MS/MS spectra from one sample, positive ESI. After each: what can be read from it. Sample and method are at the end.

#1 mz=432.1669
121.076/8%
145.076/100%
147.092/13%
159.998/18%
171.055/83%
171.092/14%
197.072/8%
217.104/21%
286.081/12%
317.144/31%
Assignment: Low-mass fragments fit 171.092 C11H11N2+, 147.092 C9H11N2+, 145.076 C9H9N2+, 121.076 C7H9N2+. Retention time: 24 s.

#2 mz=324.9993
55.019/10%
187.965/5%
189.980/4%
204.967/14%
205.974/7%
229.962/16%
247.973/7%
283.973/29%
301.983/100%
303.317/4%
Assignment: Likely inorganic or metal-containing ion. Retention time: 32 s.

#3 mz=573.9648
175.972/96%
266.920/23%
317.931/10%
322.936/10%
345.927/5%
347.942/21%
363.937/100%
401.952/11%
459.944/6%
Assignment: Likely inorganic or metal-containing ion. Retention time: 24 s.

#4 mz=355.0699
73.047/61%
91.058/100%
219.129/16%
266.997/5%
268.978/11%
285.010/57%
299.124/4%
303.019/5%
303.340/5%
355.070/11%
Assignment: Likely siloxane background ion. Retention time: 3 s.

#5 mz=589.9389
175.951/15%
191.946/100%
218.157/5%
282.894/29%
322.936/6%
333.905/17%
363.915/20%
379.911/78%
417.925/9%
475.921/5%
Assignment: Likely inorganic or metal-containing ion. Retention time: 25 s.

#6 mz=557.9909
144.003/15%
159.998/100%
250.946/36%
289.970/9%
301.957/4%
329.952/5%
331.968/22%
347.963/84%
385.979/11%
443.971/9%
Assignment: Likely inorganic or metal-containing ion. Retention time: 24 s.

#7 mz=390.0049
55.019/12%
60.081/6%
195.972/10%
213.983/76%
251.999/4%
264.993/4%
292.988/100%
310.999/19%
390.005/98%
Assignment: Candidate ion formulas, none certain: C11H8N3O13+ 0.65. If right, neutral C11H7N3O13, [M+H]+. Retention time: 31 s.

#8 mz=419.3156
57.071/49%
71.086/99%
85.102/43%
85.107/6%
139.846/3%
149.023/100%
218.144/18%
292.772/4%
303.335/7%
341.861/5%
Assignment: Likely formula C26H42O4 ([M+H]+, ion C26H43O4+). Class: Benzene and substituted derivatives. Retention time: 18 s.
Structure candidates for C26H42O4 [M+H]+, most likely first: Diisononyl phthalate, CC(C)CCCCCCOC(=O)c1ccccc1C(=O)OCCCCCCC(C)C: 0.30; Bis(3,5,5-trimethylhexyl) phthalate, CC(CCOC(=O)c1ccccc1C(=O)OCCC(C)CC(C)(C)C)CC(C)(C)C: 0.05; bis(2,4-dimethylheptyl) benzene-1,2-dicarboxylate, CCCC(C)CC(C)COC(=O)c1ccccc1C(=O)OCC(C)CC(C)CCC: 0.03; not listed: 0.62

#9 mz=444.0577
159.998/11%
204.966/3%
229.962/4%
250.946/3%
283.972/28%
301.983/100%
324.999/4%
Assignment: Likely inorganic or metal-containing ion. Retention time: 33 s.

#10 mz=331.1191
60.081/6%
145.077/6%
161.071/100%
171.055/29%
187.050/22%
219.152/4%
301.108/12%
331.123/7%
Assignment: Likely formula C19H14N4O2 ([M+H]+, ion C19H15N4O2+). Retention time: 22 s.
Structure candidates for C19H14N4O2 [M+H]+, most likely first: Oc1cccc2nc(NN=Cc3ccc(O)c4ncccc34)ccc12 (in silico): 0.09; O=C(Nc1ccc2ncccc2c1)Nc1cc2cccnc2cc1O (in silico): 0.05; not listed: 0.86

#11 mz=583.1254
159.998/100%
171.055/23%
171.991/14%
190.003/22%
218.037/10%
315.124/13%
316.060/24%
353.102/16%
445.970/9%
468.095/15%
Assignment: Candidate ion formulas, none certain: C28H22F3N4O5S+ 0.22. Retention time: 24 s.

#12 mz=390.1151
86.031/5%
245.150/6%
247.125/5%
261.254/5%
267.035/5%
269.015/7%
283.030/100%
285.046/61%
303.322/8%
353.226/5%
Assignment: Candidate ion formulas, none certain: C15H24N3O5S2+ 0.30. Retention time: 10 s.

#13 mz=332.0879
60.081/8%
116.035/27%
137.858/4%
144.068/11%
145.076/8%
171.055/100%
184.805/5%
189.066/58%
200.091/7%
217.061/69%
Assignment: Candidate ion formulas, none certain: C15H14N3O6+ 0.83. If right, neutral C15H13N3O6, [M+H]+. Low-mass fragments fit 145.076 C9H9N2+. Retention time: 34 s.

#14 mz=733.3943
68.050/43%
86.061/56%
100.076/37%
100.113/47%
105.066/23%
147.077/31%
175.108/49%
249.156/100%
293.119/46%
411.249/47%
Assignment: Low-mass fragments fit 105.066 C3H9N2O2+, 100.113 C6H14N+, 100.076 C5H10NO+, 86.061 C4H8NO+. Retention time: 39 s.

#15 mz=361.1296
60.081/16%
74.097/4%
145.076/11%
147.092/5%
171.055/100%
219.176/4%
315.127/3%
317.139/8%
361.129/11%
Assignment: Ion formula probably C20H17N4O3+. Retention time: 28 s.

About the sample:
MS platform: Q Exactive HF
Preparation in this study: Mixture of known natural product standards analysed on a Q Exactive HF with DDA MS/MS or all-ion fragmentation.
Study design: A mixture of known natural products was analysed to compare data-dependent MS/MS acquisition with all-ion fragmentation on the same instrument. The runs differ only in acquisition mode.
This injection: method: data dependent acquisition MS/MS (DDA), Q Exactive HF; material: mixture of known natural products; run type: standard
Dataset: DDA MS/MS and AIF of a mixture of known Natural Products.
